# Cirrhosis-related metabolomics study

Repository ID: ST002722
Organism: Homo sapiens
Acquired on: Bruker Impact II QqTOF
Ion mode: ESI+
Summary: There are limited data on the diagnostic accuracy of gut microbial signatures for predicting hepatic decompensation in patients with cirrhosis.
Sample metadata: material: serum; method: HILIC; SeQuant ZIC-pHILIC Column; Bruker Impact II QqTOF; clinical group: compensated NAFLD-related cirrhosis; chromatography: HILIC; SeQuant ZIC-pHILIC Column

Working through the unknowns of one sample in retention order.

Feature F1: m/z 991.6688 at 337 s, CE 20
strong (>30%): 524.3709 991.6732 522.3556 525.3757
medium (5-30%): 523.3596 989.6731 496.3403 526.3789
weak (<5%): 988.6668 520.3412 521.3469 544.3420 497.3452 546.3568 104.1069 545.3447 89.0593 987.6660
The ion is C48H101N2O14P2+. This scan alone may not settle the call. Some main peaks are unassigned, so the spectrum may be mixed.

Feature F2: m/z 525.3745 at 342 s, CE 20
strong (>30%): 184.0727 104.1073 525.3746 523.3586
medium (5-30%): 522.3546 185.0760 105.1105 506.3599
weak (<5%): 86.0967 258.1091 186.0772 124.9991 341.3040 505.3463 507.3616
The ion is C26H55NO7P+. Likely class: Glycerophospholipids. What was isolated is the M+1 isotope of that ion. (p = 0.98)

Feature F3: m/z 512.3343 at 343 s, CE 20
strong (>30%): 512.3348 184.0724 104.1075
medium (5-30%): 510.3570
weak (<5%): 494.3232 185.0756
Tentatively the lipid LPC 16:0;O (C24H50NO8P, [M+H]+). (p = 0.84).
Peaks: m/z 104.1075 C5H14NO+ | m/z 184.0724 C5H15NO4P+ | m/z 494.3232 C24H49NO7P+ loss of H2O | m/z 512.3348 C24H51NO8P+ (precursor)

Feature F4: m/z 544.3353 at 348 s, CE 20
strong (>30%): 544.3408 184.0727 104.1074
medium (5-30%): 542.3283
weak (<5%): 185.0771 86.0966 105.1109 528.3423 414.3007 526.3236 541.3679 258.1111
Likely the lipid LPC 20:4 (C28H50NO7P, [M+H]+). (p = 0.90).
Peaks: m/z 86.0966 C5H12N+ | m/z 104.1074 C5H14NO+ | m/z 184.0727 C5H15NO4P+ | m/z 544.3408 C28H51NO7P+ (precursor)

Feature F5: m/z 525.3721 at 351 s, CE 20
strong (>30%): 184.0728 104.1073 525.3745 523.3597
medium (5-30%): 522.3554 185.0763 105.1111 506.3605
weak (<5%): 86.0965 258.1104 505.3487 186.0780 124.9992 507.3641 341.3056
The ion is C26H55NO7P+. Likely class: Glycerophospholipids. What was isolated is the M+1 isotope of that ion. (p = 0.98)

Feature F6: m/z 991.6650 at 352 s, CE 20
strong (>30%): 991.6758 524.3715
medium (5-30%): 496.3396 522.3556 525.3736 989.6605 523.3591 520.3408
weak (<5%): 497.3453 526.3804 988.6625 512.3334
Best ion formula, uncertain: C48H101N2O14P2+. This ion alone may not settle the call.

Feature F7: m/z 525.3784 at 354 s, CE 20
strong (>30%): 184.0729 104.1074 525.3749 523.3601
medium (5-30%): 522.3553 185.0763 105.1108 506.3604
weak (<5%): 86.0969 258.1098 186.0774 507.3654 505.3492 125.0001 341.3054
Best ion formula, uncertain: C26H55NO7P+. What was isolated is the M+1 isotope of that ion. (p = 0.69)

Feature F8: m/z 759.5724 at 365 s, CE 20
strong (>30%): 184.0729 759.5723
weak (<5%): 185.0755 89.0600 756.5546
Best ion formula, uncertain: C42H81NO8P+. Likely class: Glycerophospholipids. What was isolated is the M+1 isotope of that ion. (p = 0.88)

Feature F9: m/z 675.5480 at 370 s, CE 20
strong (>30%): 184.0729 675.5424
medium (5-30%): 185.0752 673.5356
Ion C37H76N2O6P+, likely [M+H]+ of C37H75N2O6P; structure open. This scan alone may not settle the call. (p = 0.83).
Peaks: m/z 184.0729 C5H15NO4P+

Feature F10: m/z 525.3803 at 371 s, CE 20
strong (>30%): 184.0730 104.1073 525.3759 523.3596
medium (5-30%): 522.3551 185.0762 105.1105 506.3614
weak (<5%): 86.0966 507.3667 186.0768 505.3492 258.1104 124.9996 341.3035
Best ion formula, uncertain: C26H55NO7P+. Likely class: Glycerophospholipids. What was isolated is the M+1 isotope of that ion. (p = 0.89)

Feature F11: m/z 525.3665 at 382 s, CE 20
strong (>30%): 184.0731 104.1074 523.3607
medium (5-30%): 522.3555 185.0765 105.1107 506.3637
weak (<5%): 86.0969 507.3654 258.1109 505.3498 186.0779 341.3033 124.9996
Best ion formula, uncertain: C25H54N2O7P+. Likely class: Glycerophospholipids. This scan alone may not settle the call. (p = 0.79).
Peaks: m/z 86.0969 C5H12N+ | m/z 104.1074 C5H14NO+ | m/z 184.0731 C5H15NO4P+

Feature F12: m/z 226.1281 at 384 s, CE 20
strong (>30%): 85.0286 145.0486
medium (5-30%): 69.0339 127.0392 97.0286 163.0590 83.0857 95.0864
Tentatively Eleutheroside C, CCOC1OC(CO)C(O)C(O)C1O or a related isomer (C8H16O6, [M+NH4]+). Likely class: Organooxygen compounds. (p = 0.60).
Peaks: m/z 69.0339 C4H5O+ | m/z 83.0857 C6H11+ | m/z 85.0286 C4H5O2+ | m/z 95.0864 C7H11+ | m/z 97.0286 C5H5O2+ | m/z 127.0392 C6H7O3+ loss of C2H13NO3 | m/z 145.0486 C6H9O4+ loss of C2H11NO2 | m/z 163.0590 C6H11O5+ loss of C2H9NO
Candidates for C8H16O6 [M+NH4]+, with the chance of each: Eleutheroside C, CCOC1OC(CO)C(O)C(O)C1O (60%) | 5-ethoxy-2-(hydroxymethyl)oxane-3,4,5-triol, CCOC1(O)COC(CO)C(O)C1O (5%) | other (35%)

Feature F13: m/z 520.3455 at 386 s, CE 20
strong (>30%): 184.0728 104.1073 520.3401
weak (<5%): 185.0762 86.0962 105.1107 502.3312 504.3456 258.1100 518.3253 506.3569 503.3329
Ion C26H51NO7P+, likely [M+H]+ of C26H50NO7P; structure open. Likely class: Glycerophospholipids. This scan alone may not settle the call. (p = 0.81).
Peaks: m/z 86.0962 C5H12N+ | m/z 104.1073 C5H14NO+ | m/z 184.0728 C5H15NO4P+ | m/z 520.3401 C26H51NO7P+ (precursor)

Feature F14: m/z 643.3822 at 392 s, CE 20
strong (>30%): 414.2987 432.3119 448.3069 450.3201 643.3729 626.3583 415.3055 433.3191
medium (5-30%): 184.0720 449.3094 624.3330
Ion C32H55N2O11+, likely [M+NH4]+ of C32H51NO11; structure open. Likely class: Steroids and steroid derivatives. This scan alone may not settle the call. (p = 0.88).
Peaks: m/z 414.2987 C26H40NO3+ | m/z 415.3055 C23H43O6+ | m/z 432.3119 C26H42NO4+ | m/z 448.3069 C26H42NO5+ | m/z 450.3201 C26H44NO5+ | m/z 626.3583 C32H52NO11+ loss of NH3 | m/z 643.3729 C32H55N2O11+ (precursor)
Candidates for C32H51NO11 [M+NH4]+, with the chance of each: Glycochenodeoxycholic acid 3-glucuronide, CC(CCC(=O)NCC(=O)O)C1CCC2C3C(O)CC4CC(OC5OC(C(=O)O)C(O)C(O)C5O)CCC4(C)C3CCC12C (40%) | CC(CCC(=O)NCC(=O)O)C1CCC2C3CCC4CC(OC5OC(C(=O)O)C(O)C(O)C5O)CCC4(C)C3CC(O)C12C (in silico) (3%) | other (57%)

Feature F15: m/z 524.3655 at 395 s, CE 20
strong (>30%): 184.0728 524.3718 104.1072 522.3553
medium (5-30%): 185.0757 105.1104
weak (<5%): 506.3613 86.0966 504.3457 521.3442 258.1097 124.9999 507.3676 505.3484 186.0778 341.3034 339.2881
The ion is C26H55NO7P+. Likely class: Glycerophospholipids. This scan alone may not settle the call. (p = 0.96).
Peaks: m/z 104.1072 C5H14NO+ | m/z 184.0728 C5H15NO4P+ | m/z 506.3613 C26H53NO6P+ loss of H2O | m/z 524.3718 C26H55NO7P+ (precursor)
